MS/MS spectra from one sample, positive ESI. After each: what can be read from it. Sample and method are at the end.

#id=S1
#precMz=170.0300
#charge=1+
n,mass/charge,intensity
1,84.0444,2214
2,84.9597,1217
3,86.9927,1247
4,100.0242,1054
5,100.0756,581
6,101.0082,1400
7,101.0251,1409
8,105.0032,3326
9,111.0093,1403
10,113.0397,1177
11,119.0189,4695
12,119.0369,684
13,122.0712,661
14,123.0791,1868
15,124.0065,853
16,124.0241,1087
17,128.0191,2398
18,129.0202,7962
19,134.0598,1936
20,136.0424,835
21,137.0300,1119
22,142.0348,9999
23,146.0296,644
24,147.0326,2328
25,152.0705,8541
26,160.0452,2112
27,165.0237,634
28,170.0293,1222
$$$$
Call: Losses from the precursor: CO to 142.0348, C2H2O to 128.0191, CH2O2 to 124.0241. Eluted at 0.4 min.

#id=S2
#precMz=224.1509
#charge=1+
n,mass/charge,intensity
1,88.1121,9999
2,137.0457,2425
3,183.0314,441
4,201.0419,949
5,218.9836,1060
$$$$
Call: Small ions: 137.0457 C5H5N4O+, 88.1121 C5H14N+. Eluted at 0.4 min.

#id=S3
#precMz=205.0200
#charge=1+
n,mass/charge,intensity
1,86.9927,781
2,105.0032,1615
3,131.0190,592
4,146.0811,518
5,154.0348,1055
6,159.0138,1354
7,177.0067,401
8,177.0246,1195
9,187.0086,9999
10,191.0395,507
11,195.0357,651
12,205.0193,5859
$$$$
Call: Losses from the precursor: H2O to 187.0086, CO to 177.0246, CH2O2 to 159.0138. Eluted at 0.4 min.

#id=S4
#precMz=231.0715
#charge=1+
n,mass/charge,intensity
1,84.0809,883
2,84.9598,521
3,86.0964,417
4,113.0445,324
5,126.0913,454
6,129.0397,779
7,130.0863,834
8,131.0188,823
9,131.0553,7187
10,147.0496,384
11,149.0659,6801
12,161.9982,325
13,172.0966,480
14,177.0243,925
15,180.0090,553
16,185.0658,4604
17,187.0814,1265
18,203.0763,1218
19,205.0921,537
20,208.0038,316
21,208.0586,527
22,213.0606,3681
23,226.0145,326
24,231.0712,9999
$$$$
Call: Losses from the precursor: H2O to 213.0606, CO to 203.0763, CO2 to 187.0814, CH2O2 to 185.0658. Eluted at 0.4 min.

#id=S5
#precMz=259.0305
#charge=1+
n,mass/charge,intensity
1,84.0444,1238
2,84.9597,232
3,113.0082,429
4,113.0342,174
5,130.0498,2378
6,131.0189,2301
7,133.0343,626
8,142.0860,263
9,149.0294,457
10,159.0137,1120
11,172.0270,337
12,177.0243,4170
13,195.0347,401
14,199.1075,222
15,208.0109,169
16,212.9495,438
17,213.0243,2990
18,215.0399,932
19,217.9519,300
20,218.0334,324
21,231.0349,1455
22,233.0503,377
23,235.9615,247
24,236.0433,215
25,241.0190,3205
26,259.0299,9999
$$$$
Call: Losses from the precursor: H2O to 241.0190, CO to 231.0349, CO2 to 215.0399, CH2O2 to 213.0243. Ranked ion formulas (unconfirmed): C10H12ClN2O2S+ 0.40. Eluted at 0.4 min.

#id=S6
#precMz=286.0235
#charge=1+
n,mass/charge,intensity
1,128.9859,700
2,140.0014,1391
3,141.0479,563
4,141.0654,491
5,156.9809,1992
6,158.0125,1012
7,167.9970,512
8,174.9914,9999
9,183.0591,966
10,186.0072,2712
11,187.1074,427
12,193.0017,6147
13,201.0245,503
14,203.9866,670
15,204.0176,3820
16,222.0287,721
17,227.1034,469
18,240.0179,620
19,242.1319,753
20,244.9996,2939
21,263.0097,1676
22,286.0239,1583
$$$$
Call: Reads as metal adduct ion. Eluted at 0.4 min.

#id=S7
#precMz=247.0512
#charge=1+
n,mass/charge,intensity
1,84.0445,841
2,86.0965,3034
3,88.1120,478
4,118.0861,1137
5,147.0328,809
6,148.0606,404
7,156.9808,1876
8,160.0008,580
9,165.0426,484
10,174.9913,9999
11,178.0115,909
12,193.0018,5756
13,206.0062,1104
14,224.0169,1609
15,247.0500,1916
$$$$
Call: Small ions: 84.0445 C4H6NO+. Eluted at 0.4 min.

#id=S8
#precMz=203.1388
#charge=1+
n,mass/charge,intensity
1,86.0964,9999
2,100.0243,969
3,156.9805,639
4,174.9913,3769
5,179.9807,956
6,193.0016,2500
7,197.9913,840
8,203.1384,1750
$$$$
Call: C9H19N2O3+; most likely C9H18N2O3 as [M+H]+. No structure assigned. Class: Carboxylic acids and derivatives. Eluted at 0.4 min.
Assigned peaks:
  m/z 86.0964 C5H12N+
  m/z 203.1384 precursor
Possible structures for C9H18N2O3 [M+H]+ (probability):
  0.30 Ala-Ile, CCC(C)C(NC(=O)C(C)N)C(=O)O
  0.10 Leu-ala, CC(C)CC(N)C(=O)NC(C)C(=O)O
  0.09 Ala-Leu, CC(C)CC(NC(=O)C(C)N)C(=O)O
  0.51 something else

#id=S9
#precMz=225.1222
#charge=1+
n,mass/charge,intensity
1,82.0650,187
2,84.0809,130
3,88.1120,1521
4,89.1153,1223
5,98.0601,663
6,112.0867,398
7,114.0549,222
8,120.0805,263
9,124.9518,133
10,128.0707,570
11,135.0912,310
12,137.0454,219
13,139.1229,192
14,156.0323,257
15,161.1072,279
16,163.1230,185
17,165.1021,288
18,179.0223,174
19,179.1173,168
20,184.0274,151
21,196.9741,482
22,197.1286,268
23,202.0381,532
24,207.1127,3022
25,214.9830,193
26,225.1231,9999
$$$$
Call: Tentative composition C11H17N2O3+. A better scan would help confirm this. Eluted at 0.5 min.
Assigned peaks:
  m/z 82.0650 C5H8N+
  m/z 84.0809 C5H10N+
  m/z 88.1120 C5H14N+
  m/z 98.0601 C5H8NO+
  m/z 114.0549 C5H8NO2+
  m/z 120.0805 C8H10N+
  m/z 128.0707 C6H10NO2+
  m/z 135.0912 C8H11N2+
  m/z 139.1229 C8H15N2+
  m/z 161.1072 C10H13N2+
  m/z 163.1230 C10H15N2+
  m/z 165.1021 C9H13N2O+
  m/z 179.1173 C10H15N2O+
  m/z 197.1286 C10H17N2O2+
  m/z 207.1127 C11H15N2O2+
  m/z 225.1231 precursor

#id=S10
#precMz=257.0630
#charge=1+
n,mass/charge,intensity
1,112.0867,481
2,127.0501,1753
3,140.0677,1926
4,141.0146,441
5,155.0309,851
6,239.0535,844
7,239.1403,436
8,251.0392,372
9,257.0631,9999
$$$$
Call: Losses from the precursor: H2O to 239.0535. Small ions: 127.0501 C5H7N2O2+. Eluted at 0.9 min.

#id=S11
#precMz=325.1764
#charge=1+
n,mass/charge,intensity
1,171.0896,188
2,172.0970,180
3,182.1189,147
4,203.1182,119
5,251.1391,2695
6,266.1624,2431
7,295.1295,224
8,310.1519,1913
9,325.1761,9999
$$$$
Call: C16H25N2O5+; most likely C16H24N2O5 as [M+H]+. No structure assigned. Eluted at 2.2 min.
Assigned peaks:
  m/z 172.0970 C8H14NO3+
  m/z 203.1182 C12H15N2O+
  m/z 251.1391 C13H19N2O3+
  m/z 266.1624 C14H22N2O3+•
  m/z 295.1295 C14H19N2O5+
  m/z 310.1519 C15H22N2O5+•
  m/z 325.1761 precursor
Possible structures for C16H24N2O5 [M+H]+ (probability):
  0.15 COC1=C(NC2=CCCCC2)CC(O)(CO)CC1=NCC(=O)O (in silico)
  0.85 something else

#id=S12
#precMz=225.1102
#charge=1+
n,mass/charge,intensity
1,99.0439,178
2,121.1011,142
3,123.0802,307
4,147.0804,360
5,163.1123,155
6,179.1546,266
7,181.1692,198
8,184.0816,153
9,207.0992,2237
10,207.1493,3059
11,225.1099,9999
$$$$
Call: Losses from the precursor: H2O to 207.0992. Small ions: 99.0439 C5H7O2+. Eluted at 2.4 min.

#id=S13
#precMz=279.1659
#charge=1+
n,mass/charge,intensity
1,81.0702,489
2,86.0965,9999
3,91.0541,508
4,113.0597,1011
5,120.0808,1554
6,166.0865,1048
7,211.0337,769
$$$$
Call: Small ions: 86.0965 C5H12N+. Possible markers: 86.0965 (leucine or isoleucine immonium). Ranked ion formulas (unconfirmed): C10H23N4O5+ 0.27. Eluted at 2.5 min.

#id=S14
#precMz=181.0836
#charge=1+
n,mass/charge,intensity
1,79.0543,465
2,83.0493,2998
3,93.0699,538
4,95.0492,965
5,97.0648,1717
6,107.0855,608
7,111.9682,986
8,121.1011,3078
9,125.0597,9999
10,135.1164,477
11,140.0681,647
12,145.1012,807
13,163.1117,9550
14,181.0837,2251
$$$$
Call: Tentative composition C8H14NaO3+. The call may need more than this one scan. Eluted at 2.5 min.
Assigned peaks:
  m/z 79.0543 C6H7+
  m/z 83.0493 C5H7O+
  m/z 93.0699 C7H9+
  m/z 95.0492 C6H7O+
  m/z 97.0648 C6H9O+
  m/z 107.0855 C8H11+
  m/z 125.0597 C7H9O2+
  m/z 181.0837 precursor

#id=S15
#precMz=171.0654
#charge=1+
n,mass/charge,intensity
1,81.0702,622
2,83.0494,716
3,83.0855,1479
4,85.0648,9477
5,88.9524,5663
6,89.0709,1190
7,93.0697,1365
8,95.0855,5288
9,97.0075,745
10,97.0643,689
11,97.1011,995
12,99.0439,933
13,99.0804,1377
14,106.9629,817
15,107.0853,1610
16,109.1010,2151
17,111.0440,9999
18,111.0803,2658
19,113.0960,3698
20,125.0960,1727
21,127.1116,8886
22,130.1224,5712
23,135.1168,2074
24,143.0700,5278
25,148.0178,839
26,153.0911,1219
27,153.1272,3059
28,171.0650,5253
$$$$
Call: Tentative composition C8H11O4+. Eluted at 2.6 min.

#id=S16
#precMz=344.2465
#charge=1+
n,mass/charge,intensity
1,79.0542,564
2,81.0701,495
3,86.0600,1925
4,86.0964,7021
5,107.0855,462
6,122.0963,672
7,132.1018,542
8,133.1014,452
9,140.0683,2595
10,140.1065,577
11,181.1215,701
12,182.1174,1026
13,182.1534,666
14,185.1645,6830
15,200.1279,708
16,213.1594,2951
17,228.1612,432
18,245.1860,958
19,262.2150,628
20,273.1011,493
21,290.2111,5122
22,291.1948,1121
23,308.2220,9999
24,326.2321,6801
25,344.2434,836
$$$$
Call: Small ions: 132.1018 C6H14NO2+, 122.0963 C8H12N+, 86.0964 C5H12N+, 86.0600 C4H8NO+, 79.0542 C6H7+. Possible markers: 86.0964 (leucine or isoleucine immonium). Eluted at 2.6 min.

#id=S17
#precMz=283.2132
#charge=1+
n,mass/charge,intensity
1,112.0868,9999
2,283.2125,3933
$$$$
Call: Small ions: 112.0868 C5H10N3+. Ranked ion formulas (unconfirmed): C14H27N4O2+ 0.83. Top candidate: [M+H]+ of C14H26N4O2. Eluted at 2.7 min.

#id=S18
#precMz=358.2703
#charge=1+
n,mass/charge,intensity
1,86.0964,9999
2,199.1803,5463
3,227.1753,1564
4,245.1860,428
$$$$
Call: C18H36N3O4+; most likely C18H35N3O4 as [M+H]+. No structure assigned. Eluted at 2.7 min.
Assigned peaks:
  m/z 86.0964 C5H12N+
  m/z 199.1803 C11H23N2O+
  m/z 227.1753 C12H23N2O2+
  m/z 245.1860 C12H25N2O3+
Possible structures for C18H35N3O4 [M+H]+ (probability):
  0.15 Leu-leu-leu, CC(C)CC(N)C(=O)NC(CC(C)C)C(=O)NC(CC(C)C)C(=O)O
  0.04 Ile-Ile-Ile, CCC(C)C(N)C(=O)NC(C(=O)NC(C(=O)O)C(C)CC)C(C)CC
  0.81 something else

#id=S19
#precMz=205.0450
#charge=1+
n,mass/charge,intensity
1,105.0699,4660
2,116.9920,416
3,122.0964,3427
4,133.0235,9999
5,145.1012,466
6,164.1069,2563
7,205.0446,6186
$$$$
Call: No confident match or formula. Eluted at 2.8 min.

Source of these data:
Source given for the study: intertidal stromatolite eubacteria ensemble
MS platform: Q Exactive
Preparation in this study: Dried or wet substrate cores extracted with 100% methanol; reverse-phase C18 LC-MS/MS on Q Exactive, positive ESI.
Setting: Middle of pool
Extract: methanol (100%)
Core depth: middle
Method: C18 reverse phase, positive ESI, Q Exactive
Material: stromatolite substrate core
Time: day 2
Data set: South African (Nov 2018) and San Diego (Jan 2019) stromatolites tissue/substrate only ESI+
